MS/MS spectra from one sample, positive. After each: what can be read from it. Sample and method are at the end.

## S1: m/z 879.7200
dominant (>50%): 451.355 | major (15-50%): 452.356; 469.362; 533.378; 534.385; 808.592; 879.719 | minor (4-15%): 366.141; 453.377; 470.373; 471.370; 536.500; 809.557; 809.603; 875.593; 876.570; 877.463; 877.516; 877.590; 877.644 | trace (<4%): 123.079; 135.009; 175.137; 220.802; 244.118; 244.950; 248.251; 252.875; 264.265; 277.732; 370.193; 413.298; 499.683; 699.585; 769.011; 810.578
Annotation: Ion formula probably C58H96NaO4+. RT = 8.5 min

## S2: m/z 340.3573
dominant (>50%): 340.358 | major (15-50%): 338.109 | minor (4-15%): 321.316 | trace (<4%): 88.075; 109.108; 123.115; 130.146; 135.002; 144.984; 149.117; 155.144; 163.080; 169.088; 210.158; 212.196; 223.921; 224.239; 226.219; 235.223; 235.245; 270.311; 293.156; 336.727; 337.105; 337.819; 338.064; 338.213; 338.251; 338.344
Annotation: Ion formula probably C22H46NO+. A better scan would help confirm this. RT = 8.5 min

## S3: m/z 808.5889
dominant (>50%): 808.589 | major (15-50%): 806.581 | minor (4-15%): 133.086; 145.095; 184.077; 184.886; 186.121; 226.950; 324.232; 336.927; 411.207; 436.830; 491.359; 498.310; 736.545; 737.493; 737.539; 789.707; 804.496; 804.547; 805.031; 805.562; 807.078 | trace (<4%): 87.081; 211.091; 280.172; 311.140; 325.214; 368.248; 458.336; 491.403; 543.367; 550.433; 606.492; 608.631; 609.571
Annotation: By mass alone: 133.086 C6H13O3+, 87.081 C5H11O+. Commonly read as 133.086 (polyethylene glycol unit), though other structures fit. RT = 8.5 min

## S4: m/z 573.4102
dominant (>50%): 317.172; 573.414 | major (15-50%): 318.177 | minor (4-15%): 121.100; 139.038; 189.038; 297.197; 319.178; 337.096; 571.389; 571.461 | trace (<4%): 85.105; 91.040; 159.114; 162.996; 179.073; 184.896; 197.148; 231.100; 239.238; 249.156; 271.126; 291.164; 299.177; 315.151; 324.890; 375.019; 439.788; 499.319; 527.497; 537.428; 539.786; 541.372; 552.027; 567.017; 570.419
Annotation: Ion formula probably C33H58NaO6+. A better scan would help confirm this. (p = 0.75). RT = 8.6 min.
Peak assignments: 121.100 C9H13+; 139.038 C7H7O3+; 189.038 C5H10NaO6+; 317.172 C17H26NaO4+; 573.414 precursor

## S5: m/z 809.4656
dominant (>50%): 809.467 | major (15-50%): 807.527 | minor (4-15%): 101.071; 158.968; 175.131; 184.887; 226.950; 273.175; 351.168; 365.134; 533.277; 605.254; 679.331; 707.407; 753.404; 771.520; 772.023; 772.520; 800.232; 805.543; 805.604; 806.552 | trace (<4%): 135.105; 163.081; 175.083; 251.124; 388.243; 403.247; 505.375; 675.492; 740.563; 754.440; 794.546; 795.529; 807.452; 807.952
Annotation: Ion formula probably C43H69O14+. A better scan would help confirm this. RT = 8.7 min

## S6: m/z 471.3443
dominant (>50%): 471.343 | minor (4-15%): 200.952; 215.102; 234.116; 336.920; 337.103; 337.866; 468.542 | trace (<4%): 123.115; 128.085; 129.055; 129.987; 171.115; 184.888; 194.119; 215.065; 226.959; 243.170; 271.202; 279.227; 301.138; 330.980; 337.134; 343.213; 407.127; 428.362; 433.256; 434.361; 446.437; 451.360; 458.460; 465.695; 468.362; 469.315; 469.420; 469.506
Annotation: Ion formula probably C28H48NaO4+. A better scan would help confirm this. RT = 8.7 min

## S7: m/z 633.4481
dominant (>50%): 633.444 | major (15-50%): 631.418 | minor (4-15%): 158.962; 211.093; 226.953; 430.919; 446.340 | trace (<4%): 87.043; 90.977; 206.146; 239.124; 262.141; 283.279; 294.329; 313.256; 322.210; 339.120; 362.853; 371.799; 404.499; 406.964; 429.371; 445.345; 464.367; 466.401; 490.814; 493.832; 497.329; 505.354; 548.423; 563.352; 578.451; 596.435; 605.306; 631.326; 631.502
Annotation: Ion formula probably C39H62NaO5+. Another ion of the same compound would help confirm this. RT = 8.7 min

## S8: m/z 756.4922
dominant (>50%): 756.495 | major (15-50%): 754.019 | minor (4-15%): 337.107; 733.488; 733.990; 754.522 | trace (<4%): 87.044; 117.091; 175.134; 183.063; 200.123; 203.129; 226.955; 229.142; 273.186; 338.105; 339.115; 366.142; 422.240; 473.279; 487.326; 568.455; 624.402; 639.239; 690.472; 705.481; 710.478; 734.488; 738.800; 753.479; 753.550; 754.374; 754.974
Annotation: By mass alone: 117.091 C6H13O2+, 87.044 C4H7O2+. RT = 8.7 min

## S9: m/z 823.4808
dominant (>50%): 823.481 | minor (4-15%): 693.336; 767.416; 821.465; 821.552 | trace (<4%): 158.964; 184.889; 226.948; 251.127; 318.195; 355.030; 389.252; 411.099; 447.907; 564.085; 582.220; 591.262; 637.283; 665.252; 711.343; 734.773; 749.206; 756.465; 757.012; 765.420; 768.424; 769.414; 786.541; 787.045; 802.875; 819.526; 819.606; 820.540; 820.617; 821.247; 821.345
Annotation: Ion formula probably C42H72NaO14+. RT = 8.7 min

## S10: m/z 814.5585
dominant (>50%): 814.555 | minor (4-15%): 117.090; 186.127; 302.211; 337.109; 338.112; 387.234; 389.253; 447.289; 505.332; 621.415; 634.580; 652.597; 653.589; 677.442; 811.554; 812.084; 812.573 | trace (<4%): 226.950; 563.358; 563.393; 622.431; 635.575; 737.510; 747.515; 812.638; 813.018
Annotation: Ion formula probably C42H82NNaO10P+. A better scan would help confirm this. (p = 0.86). RT = 8.8 min.
Peak assignments: 117.090 C6H13O2+; 186.127 C13H16N+; 302.211 C19H28NO2+; 621.415 C32H62O9P+; 814.555 precursor

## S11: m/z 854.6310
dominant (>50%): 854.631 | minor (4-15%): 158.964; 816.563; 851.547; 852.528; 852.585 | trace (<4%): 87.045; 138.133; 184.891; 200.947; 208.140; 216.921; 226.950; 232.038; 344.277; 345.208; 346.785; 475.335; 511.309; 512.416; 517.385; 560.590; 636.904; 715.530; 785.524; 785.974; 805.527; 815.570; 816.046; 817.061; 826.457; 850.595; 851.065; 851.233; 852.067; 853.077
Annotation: Ion formula probably C46H89NNaO11+. Another ion of the same compound would help confirm this. RT = 8.8 min

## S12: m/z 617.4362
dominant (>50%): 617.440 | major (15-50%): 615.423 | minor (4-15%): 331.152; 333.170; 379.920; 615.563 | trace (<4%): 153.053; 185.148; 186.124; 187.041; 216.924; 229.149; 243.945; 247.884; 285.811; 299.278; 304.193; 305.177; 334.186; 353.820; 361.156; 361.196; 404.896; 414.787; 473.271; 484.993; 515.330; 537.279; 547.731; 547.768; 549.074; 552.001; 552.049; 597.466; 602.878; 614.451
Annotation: Ion formula probably C35H62NaO7+. A better scan would help confirm this. RT = 8.8 min

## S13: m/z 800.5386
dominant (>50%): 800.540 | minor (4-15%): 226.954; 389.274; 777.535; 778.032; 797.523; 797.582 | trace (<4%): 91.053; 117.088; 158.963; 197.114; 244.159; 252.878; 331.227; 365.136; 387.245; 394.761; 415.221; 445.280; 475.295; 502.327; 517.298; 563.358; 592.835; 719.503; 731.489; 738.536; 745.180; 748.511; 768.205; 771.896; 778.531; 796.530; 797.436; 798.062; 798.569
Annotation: Ion formula probably C43H79NO10P+. A better scan would help confirm this. RT = 8.9 min

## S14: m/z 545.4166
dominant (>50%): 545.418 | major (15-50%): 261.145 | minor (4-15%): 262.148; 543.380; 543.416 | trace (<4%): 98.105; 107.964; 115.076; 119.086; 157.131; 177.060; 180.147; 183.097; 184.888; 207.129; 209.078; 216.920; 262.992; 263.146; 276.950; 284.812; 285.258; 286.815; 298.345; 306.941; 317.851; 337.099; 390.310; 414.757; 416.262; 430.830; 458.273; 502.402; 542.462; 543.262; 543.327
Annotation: Ion formula probably C34H57O5+. A better scan would help confirm this. RT = 8.9 min

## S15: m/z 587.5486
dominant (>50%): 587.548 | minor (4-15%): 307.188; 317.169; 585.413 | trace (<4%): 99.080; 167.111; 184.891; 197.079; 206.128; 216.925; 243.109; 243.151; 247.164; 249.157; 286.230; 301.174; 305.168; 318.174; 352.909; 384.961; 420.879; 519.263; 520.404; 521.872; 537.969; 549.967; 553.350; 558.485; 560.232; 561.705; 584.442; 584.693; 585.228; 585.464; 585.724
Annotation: Ion formula probably C36H72N2NaO2+. Another ion of the same compound would help confirm this. RT = 8.9 min

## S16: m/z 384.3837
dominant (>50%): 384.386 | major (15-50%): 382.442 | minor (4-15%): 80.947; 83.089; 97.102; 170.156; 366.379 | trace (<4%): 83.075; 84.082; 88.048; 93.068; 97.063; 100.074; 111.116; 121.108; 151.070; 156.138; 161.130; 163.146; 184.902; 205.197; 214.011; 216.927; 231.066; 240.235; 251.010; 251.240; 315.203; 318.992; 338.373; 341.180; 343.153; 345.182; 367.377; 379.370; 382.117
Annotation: By mass alone: 156.138 C9H18NO+, 111.116 C8H15+, 84.082 C5H10N+. Commonly read as 84.082 (lysine or pipecolate immonium), though other structures fit. RT = 8.9 min

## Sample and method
Organism: Homo sapiens
MS platform: maXis
Preparation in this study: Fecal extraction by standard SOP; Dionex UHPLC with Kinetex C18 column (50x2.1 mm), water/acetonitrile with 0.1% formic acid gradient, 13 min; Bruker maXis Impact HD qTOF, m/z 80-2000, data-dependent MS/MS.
Material: feces
Project: Danone fermentation study
Tags: fecal, fermentation, fermented foods
Repository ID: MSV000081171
